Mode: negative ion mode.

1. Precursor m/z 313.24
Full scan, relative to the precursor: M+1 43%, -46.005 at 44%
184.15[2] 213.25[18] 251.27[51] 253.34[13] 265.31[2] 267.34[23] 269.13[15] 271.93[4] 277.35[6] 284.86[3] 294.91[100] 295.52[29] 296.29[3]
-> Tentative composition C18H33O4-. This spectrum alone may not be enough to confirm it. Retention time: 90.9 min. Energy setting: 35.

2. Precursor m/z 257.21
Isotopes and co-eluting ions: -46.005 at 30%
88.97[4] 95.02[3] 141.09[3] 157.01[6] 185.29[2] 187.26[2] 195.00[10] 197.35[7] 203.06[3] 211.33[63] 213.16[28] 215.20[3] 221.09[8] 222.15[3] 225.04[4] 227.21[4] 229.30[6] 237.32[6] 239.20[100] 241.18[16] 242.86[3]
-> Tentative composition C15H29O3-. This spectrum alone may not be enough to confirm it. Retention time: 91.2 min. Energy setting: 35.

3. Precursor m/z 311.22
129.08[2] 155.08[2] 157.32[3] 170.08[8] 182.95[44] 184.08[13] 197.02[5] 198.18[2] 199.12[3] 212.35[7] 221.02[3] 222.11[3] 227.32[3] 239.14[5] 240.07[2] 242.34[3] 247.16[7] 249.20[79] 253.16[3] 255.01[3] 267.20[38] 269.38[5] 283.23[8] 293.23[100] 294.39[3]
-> Tentative composition C18H31O4-. This spectrum alone may not be enough to confirm it. Retention time: 91.3 min. Energy setting: 35.

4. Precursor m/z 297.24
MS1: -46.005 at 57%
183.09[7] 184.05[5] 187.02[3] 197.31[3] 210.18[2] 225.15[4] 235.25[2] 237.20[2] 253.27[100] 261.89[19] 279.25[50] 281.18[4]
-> Tentative composition C18H33O3-. This spectrum alone may not be enough to confirm it. Retention time: 91.7 min. Energy setting: 35.

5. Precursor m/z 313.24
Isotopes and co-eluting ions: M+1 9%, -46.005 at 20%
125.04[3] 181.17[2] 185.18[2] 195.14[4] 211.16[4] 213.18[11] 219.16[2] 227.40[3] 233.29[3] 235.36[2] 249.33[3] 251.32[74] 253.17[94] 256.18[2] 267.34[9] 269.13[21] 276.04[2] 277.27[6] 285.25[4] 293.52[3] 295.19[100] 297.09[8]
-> Tentative composition C18H33O4-. This spectrum alone may not be enough to confirm it. Retention time: 91.7 min. Energy setting: 35.

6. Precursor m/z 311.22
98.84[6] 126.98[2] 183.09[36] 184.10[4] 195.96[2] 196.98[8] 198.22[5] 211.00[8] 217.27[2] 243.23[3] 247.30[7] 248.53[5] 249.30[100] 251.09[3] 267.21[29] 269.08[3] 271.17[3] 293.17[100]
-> Tentative composition C18H31O4-. This spectrum alone may not be enough to confirm it. Retention time: 91.8 min. Energy setting: 35.

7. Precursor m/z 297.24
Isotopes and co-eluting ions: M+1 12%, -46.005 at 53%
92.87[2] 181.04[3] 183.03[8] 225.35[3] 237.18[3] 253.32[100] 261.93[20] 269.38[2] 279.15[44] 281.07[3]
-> Tentative composition C18H33O3-. This spectrum alone may not be enough to confirm it. Retention time: 92.3 min. Energy setting: 35.

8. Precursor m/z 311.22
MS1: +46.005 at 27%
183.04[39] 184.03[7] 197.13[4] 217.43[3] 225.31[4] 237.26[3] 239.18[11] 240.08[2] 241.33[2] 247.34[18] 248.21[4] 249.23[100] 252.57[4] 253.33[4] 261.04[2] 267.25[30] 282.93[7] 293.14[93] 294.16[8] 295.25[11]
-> Tentative composition C18H31O4-. This spectrum alone may not be enough to confirm it. Retention time: 92.3 min. Energy setting: 35.

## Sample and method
Acquired on: LTQ-FT (Thermo Fisher Scientific)
Sample: blank injection
Title: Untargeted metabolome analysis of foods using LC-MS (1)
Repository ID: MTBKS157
